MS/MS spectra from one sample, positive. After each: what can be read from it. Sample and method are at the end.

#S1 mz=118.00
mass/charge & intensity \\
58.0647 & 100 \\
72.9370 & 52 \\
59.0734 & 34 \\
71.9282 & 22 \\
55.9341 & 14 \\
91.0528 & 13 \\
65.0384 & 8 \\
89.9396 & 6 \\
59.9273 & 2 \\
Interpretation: Reads as inorganic or metal-containing ion. It comes off at 6.5 min.

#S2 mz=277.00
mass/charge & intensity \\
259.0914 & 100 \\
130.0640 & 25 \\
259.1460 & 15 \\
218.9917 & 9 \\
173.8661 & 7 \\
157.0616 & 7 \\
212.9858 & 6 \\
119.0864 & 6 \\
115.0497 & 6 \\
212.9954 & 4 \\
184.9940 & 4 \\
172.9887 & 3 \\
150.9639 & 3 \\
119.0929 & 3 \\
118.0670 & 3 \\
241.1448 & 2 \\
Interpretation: Reads as inorganic or metal-containing ion. A better scan would help confirm this. It comes off at 6.5 min.

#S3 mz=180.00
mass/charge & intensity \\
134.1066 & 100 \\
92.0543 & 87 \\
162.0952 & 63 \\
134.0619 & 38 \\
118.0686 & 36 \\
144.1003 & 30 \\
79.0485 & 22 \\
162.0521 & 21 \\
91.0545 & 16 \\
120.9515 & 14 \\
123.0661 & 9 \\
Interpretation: Reads as inorganic or metal-containing ion. A better scan would help confirm this. It comes off at 6.6 min.

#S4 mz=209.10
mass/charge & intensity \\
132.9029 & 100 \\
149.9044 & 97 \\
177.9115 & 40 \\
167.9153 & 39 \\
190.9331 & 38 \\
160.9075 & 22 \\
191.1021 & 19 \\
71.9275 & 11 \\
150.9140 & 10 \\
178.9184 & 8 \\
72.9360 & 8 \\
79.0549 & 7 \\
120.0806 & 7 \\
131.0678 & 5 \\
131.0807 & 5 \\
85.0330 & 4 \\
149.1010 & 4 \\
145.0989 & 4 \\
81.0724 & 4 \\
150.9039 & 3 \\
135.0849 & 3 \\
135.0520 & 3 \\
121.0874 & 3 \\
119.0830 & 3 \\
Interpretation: Reads as inorganic or metal-containing ion. The spectrum may be mixed. It comes off at 6.6 min.

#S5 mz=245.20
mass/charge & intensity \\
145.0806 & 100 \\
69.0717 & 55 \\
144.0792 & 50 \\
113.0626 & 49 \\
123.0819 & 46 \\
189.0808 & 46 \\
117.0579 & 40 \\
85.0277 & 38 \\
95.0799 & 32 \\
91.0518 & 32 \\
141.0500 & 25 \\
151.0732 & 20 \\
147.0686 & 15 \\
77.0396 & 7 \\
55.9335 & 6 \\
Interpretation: Reads as inorganic or metal-containing ion. A better scan would help confirm this. It comes off at 6.6 min.

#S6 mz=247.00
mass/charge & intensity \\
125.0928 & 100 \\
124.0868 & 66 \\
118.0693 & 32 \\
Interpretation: Reads as inorganic or metal-containing ion. A better scan would help confirm this. It comes off at 6.6 min.

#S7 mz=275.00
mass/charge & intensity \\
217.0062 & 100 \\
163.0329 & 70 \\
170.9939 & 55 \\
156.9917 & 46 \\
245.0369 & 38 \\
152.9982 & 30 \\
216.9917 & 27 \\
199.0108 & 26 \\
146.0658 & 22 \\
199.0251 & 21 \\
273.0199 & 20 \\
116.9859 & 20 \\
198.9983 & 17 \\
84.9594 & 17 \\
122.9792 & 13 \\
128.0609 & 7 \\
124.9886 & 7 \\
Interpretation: Reads as inorganic or metal-containing ion. A better scan would help confirm this. It comes off at 6.6 min.

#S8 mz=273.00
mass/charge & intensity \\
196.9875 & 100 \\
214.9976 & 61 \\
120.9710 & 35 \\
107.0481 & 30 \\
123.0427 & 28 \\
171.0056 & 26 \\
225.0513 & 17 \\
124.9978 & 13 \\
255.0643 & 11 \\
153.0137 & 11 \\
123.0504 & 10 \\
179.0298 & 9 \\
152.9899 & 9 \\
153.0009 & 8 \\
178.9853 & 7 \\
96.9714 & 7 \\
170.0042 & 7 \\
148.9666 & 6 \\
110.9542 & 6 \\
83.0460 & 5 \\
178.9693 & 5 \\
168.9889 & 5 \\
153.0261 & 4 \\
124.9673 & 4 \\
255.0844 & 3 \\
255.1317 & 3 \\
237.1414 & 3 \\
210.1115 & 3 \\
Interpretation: Unknown. It comes off at 6.6 min.

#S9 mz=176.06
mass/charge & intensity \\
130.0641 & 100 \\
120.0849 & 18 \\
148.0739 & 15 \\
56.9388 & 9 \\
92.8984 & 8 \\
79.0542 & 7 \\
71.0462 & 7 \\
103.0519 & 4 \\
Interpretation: Reads as inorganic or metal-containing ion. A better scan would help confirm this. It comes off at 6.6 min.

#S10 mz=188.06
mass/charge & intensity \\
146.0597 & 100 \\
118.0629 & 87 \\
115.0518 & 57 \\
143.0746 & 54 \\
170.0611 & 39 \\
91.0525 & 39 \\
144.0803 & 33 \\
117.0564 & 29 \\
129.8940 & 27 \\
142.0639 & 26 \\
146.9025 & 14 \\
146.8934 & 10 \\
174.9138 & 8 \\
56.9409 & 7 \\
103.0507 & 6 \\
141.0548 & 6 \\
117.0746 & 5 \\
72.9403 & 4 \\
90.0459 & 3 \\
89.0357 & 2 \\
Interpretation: Reads as inorganic or metal-containing ion. A better scan would help confirm this. It comes off at 6.6 min.

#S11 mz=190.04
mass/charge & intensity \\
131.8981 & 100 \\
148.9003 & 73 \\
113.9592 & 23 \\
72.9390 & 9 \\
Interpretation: Reads as inorganic or metal-containing ion. A better scan would help confirm this. It comes off at 6.6 min.

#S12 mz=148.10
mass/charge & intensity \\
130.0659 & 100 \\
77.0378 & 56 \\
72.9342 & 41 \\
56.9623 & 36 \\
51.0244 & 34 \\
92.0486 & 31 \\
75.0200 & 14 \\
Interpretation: Reads as inorganic or metal-containing ion. A better scan would help confirm this. It comes off at 6.6 min.

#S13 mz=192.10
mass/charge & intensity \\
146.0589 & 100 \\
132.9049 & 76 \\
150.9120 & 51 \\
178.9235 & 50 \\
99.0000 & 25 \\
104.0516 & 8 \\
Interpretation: Reads as inorganic or metal-containing ion. A better scan would help confirm this. It comes off at 6.6 min.

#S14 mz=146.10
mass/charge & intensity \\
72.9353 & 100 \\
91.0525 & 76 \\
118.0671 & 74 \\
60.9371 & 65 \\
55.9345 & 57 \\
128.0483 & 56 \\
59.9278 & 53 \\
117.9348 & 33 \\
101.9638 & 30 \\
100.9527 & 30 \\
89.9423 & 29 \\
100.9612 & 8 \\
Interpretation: Reads as inorganic or metal-containing ion. A better scan would help confirm this. It comes off at 6.6 min.

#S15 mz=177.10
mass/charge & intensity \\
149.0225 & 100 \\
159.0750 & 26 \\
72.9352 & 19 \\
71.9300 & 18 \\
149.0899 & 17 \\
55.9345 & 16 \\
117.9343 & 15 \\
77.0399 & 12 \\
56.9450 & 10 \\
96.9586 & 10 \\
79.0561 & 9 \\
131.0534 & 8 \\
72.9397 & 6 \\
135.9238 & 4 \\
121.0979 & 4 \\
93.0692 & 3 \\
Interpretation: Reads as inorganic or metal-containing ion. A better scan would help confirm this. It comes off at 6.6 min.

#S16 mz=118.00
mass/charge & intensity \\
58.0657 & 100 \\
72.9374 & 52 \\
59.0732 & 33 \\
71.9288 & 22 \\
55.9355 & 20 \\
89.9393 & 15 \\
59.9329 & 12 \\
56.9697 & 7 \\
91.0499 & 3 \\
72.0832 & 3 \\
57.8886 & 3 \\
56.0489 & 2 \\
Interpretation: Reads as inorganic or metal-containing ion. It comes off at 6.6 min.

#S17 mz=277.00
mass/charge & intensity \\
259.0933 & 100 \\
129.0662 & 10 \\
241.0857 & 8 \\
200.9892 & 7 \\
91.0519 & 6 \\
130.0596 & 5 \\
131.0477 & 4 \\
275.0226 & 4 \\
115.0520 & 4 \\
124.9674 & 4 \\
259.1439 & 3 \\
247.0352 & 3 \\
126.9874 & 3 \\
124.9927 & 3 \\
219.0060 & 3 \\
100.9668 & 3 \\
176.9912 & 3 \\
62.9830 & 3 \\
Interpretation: Reads as inorganic or metal-containing ion. A better scan would help confirm this. It comes off at 6.6 min.

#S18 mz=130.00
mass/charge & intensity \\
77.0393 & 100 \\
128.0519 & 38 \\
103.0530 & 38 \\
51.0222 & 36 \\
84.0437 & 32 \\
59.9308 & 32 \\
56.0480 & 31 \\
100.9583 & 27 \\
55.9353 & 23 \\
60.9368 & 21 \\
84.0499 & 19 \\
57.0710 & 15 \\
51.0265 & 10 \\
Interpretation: Reads as inorganic or metal-containing ion. A better scan would help confirm this. It comes off at 6.6 min.

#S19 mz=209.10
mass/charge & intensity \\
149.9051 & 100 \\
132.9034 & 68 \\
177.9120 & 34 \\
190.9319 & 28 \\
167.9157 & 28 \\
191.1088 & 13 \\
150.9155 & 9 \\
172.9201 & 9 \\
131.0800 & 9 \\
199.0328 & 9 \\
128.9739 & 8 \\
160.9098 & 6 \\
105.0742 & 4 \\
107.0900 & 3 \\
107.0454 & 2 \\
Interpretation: Reads as inorganic or metal-containing ion. The spectrum may be mixed. It comes off at 6.6 min.

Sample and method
Organism: Mus musculus
Mass spectrometer: ABI Sciex 5600 TripleTOF
Preparation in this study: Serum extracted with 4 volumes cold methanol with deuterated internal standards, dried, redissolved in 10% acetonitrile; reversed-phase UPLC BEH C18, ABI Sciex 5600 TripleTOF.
Material: serum
Genotype: wild type
Treatment: none (chow diet)
Sample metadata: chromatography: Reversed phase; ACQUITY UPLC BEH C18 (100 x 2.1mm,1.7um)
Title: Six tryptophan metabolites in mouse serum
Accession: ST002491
